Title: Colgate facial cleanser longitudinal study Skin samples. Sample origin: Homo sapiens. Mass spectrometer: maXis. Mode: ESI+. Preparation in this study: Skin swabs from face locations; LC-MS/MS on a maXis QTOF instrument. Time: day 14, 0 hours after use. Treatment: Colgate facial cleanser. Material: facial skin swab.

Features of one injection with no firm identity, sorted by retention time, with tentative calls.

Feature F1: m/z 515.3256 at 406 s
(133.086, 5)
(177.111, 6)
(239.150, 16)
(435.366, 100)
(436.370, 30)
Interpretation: Neutral losses: SO3 to 435.366. Tentatively CCCCCCCCCCCCCCOCCOCCOCCOCCOCCOS(=O)(=O)O or a related isomer (C24H50O9S, [M+H]+). Likely class: Organic sulfuric acids and derivatives. Estimated probability 0.62.
Possible structures for C24H50O9S [M+H]+ (probability): CCCCCCCCCCCCCCOCCOCCOCCOCCOCCOS(=O)(=O)O, p=0.62; other, p=0.38

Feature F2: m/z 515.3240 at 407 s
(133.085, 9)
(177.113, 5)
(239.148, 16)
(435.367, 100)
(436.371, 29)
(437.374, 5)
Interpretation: Neutral losses: SO3 to 435.367. Tentatively CCCCCCCCCCCCCCOCCOCCOCCOCCOCCOS(=O)(=O)O or a related isomer (C24H50O9S, [M+H]+). Likely class: Organic sulfuric acids and derivatives. Estimated probability 0.62.
Possible structures for C24H50O9S [M+H]+ (probability): CCCCCCCCCCCCCCOCCOCCOCCOCCOCCOS(=O)(=O)O, p=0.62; other, p=0.38

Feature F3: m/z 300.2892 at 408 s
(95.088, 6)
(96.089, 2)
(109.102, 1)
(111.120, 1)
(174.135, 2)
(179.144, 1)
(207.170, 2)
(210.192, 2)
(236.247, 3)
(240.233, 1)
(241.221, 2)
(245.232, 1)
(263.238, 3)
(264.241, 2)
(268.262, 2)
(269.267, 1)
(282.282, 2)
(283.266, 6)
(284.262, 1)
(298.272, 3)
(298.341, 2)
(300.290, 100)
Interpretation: Neutral losses: CH4O to 268.262. C18H38NO2+; most likely C18H37NO2 as [M+H]+. No structure assigned.

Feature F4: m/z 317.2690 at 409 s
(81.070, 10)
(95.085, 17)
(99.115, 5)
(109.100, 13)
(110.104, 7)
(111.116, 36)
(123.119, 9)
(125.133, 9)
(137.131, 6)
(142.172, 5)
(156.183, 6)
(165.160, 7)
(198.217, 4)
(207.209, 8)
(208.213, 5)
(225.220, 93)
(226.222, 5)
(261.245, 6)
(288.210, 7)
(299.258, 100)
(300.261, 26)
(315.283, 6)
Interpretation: Neutral losses: H2O to 299.258. Probably MG 15:0, C18H36O4, as [M+H]+. Estimated probability 0.79.

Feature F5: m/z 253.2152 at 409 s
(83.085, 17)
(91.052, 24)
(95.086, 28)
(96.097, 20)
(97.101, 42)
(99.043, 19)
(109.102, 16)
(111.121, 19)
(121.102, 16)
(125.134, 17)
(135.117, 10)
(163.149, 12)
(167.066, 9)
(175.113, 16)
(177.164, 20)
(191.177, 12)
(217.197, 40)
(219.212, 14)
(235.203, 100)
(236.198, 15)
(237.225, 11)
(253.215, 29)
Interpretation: Ion formula C16H29O2+; adduct and structure open. A better scan would help confirm this.

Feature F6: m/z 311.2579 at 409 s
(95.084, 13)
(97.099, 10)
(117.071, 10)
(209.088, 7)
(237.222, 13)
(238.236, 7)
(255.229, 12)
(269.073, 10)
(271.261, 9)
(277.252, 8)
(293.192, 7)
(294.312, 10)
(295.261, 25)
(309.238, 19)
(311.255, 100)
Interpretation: Tentative composition C19H35O3+.

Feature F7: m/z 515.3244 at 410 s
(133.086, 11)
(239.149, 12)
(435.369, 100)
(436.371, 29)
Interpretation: Neutral losses: SO3 to 435.369. Tentatively CCCCCCCCCCCCCCOCCOCCOCCOCCOCCOS(=O)(=O)O or a related isomer (C24H50O9S, [M+H]+). Likely class: Organic sulfuric acids and derivatives. Estimated probability 0.62.
Possible structures for C24H50O9S [M+H]+ (probability): CCCCCCCCCCCCCCOCCOCCOCCOCCOCCOS(=O)(=O)O, p=0.62; other, p=0.38

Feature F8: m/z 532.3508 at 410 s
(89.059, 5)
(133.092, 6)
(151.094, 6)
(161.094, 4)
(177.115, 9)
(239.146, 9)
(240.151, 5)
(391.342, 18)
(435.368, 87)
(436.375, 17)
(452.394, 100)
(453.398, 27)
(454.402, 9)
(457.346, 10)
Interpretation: Neutral losses: SO3 to 452.394. Tentative composition C24H54NO9S+.

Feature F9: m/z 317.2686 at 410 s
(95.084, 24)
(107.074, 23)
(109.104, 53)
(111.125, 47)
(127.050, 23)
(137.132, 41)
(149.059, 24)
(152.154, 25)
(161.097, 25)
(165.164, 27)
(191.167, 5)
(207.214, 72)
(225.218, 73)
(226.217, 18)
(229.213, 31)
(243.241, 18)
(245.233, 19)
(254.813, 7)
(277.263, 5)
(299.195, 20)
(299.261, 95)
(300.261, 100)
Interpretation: Ion formula C18H37O4+; adduct and structure open. Much of the strong signal is not assigned to this ion.

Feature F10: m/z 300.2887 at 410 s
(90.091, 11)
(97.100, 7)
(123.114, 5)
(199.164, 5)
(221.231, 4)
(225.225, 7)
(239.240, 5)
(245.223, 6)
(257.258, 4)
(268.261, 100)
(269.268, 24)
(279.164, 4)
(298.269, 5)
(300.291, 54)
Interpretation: Ion formula C18H38NO2+; adduct and structure open. A better scan would help confirm this. Much of the strong signal is not assigned to this ion.

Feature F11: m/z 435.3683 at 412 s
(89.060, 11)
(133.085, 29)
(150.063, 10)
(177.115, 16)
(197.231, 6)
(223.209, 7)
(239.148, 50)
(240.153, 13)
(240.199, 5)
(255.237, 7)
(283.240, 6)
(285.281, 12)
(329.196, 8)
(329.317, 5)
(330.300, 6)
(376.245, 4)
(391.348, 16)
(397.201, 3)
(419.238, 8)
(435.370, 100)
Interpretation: Tentative composition C24H51O6+.

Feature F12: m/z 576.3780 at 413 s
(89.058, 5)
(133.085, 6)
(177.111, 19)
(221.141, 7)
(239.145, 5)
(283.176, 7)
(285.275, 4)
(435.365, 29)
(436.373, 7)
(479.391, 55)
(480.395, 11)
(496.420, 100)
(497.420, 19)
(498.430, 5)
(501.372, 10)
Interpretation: Neutral losses: SO3 to 496.420. Tentative composition C26H58NO10S+.

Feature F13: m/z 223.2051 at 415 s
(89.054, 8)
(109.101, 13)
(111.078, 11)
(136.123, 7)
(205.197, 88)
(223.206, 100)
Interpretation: Ion formula C15H27O+; adduct and structure open. A better scan would help confirm this.

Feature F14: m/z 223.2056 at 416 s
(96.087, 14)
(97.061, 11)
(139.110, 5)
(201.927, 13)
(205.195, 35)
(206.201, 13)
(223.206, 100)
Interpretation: Neutral losses: H2O to 205.195. C15H27O+; most likely C15H26O as [M+H]+. No structure assigned.

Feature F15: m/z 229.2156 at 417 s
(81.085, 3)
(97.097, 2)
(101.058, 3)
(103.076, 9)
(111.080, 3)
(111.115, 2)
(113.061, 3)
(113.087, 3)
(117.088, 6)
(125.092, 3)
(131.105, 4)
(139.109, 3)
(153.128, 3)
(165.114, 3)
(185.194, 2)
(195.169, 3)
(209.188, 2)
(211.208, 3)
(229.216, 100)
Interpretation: C14H29O2+; most likely C14H28O2 as [M+H]+. No structure assigned.

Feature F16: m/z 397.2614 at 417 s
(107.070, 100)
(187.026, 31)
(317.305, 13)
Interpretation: Neutral losses: SO3 to 317.305. Tentatively 2-(2-pentadecoxyethoxy)ethyl hydrogen sulfate, CCCCCCCCCCCCCCCOCCOCCOS(=O)(=O)O or a related isomer (C19H40O6S, [M+H]+). Estimated probability 0.62.
Possible structures for C19H40O6S [M+H]+ (probability): 2-(2-pentadecoxyethoxy)ethyl hydrogen sulfate, CCCCCCCCCCCCCCCOCCOCCOS(=O)(=O)O, p=0.62; other, p=0.38

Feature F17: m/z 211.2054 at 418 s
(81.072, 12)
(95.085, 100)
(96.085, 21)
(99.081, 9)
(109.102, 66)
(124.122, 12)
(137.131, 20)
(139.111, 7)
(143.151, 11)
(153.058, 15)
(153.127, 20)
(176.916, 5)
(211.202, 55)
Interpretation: Small ions: 109.102 C8H13+, 99.081 C6H11O+. Formula candidates: C14H27O+ (score 0.87, explains 59%).

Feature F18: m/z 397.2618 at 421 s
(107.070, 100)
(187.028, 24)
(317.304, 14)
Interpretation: Neutral losses: SO3 to 317.304. Tentative composition C19H41O6S+. A better scan would help confirm this. Estimated probability 0.77.
Possible structures for C19H40O6S [M+H]+ (probability): CCCCCCCCCCCC(CCS(=O)(=O)O)COCCOCCO, p=0.11; other, p=0.89

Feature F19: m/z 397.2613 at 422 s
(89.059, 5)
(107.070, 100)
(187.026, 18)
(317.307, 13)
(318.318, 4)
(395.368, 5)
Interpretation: Neutral losses: SO3 to 317.307. Tentatively 2-(2-pentadecoxyethoxy)ethyl hydrogen sulfate, CCCCCCCCCCCCCCCOCCOCCOS(=O)(=O)O or a related isomer (C19H40O6S, [M+H]+). Estimated probability 0.60.
Possible structures for C19H40O6S [M+H]+ (probability): 2-(2-pentadecoxyethoxy)ethyl hydrogen sulfate, CCCCCCCCCCCCCCCOCCOCCOS(=O)(=O)O, p=0.60; other, p=0.40

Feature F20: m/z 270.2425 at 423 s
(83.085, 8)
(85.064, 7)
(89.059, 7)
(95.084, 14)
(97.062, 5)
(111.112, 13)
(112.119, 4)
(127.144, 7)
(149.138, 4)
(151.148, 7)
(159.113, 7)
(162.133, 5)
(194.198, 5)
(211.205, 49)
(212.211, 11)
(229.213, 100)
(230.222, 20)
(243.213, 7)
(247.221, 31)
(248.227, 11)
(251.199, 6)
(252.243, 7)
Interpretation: Ion formula C16H32NO2+; adduct and structure open. A better scan would help confirm this. Much of the strong signal is not assigned to this ion.

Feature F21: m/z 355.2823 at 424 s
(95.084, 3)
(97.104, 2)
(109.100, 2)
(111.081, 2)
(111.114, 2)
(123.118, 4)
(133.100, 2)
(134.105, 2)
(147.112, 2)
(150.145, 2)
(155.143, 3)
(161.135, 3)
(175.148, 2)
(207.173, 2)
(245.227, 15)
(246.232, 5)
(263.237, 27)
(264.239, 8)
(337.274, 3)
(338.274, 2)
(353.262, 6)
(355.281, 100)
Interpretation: Tentatively the lipid MG 18:2 (C21H38O4, [M+H]+). Estimated probability 0.58.

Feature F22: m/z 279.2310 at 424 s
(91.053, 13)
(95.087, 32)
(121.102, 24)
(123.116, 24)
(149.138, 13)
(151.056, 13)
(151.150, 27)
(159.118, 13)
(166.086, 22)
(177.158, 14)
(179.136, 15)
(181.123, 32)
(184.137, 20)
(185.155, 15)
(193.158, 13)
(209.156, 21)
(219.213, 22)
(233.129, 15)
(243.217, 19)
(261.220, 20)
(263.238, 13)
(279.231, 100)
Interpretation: Neutral losses: H2O to 261.220. Ion formula C18H31O2+; adduct and structure open.
